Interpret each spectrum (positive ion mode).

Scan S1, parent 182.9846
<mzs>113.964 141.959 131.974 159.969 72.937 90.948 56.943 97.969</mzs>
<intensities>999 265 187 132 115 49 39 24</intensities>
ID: Reads as inorganic or metal-containing ion. (p = 0.80). It comes off at 0.6 min.

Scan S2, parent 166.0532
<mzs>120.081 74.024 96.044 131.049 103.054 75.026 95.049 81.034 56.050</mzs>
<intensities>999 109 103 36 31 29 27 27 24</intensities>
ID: Best ion formula, uncertain: C5H12NO3S+. Some main peaks are unassigned, so the spectrum may be mixed. It comes off at 0.6 min.

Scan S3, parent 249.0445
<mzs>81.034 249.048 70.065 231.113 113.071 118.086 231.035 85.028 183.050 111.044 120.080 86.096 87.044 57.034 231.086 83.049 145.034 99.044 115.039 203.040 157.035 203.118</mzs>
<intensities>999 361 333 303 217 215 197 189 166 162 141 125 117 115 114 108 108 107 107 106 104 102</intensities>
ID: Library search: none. No confident formula. Precursor loses H2O to 231.035, CH2O2 to 203.040. It comes off at 0.6 min.

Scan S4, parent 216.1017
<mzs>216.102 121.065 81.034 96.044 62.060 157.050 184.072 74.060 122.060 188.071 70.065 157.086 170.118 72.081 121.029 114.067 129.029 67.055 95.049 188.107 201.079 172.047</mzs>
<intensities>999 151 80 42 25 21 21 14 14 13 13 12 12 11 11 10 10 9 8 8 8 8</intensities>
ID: Ion C13H14NO2+, likely [M+H]+ of C13H13NO2; structure open. A better scan would help confirm this. (p = 0.80). It comes off at 0.7 min.
Annotated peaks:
- 62.060 = C2H8NO+
- 67.055 = C5H7+
- 70.065 = C4H8N+
- 74.060 = C3H8NO+
- 81.034 = C5H5O+
- 95.049 = C6H7O+
- 96.044 = C5H6NO+
- 121.029 = C7H5O2+ (C6H9N lost)
- 121.065 = C8H9O+ (C5H5NO lost)
- 122.060 = C7H8NO+ (C6H6O lost)
- 188.071 = C11H10NO2+ (C2H4 lost)
- 188.107 = C12H14NO+ (CO lost)
- 216.102 = C13H14NO2+ precursor

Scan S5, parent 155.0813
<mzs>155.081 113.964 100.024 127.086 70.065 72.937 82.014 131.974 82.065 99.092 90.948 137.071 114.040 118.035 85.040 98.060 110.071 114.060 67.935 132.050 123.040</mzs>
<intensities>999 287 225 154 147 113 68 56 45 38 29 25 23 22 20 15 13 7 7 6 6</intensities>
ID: Ion formula C7H11N2O2+; adduct and structure open. It comes off at 0.7 min.

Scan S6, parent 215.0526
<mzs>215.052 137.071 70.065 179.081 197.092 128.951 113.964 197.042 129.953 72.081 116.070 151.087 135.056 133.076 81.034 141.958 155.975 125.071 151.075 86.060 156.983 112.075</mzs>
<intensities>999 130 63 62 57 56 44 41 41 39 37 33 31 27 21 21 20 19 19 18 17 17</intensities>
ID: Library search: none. No confident formula. Precursor loses H2O to 197.042. It comes off at 0.7 min.

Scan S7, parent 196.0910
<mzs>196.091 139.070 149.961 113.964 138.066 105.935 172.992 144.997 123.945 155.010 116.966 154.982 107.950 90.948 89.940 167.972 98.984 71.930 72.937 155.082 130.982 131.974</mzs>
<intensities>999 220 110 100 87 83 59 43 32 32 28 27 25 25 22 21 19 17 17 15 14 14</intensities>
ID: Likely chromium adduct ion: CrC9H20O+. (p = 0.55). It comes off at 0.8 min.

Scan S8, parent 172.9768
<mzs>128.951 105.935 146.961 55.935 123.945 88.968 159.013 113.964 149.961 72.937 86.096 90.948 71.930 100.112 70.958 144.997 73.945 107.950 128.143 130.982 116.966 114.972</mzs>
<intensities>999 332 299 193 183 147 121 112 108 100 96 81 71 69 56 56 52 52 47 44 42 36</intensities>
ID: Reads as inorganic or metal-containing ion. (p = 0.80). It comes off at 0.8 min.

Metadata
Listed for the study as a whole: 1206781|Paenibacillus alvei, 1406|Paenibacillus polymyxa, 1087481|Paenibacillus peoriae
Mass spectrometer: Q Exactive
Preparation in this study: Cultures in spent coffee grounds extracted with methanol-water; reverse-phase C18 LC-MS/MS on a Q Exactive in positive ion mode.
Run details: extract: methanol-water 1:1; method: C18 positive mode Q Exactive; material: spent coffee grounds; time: 8 days; treatment: uninoculated control
Study: Paenibacillus in spent coffee grounds
Keywords: Paenibacillus, Coffee, Food
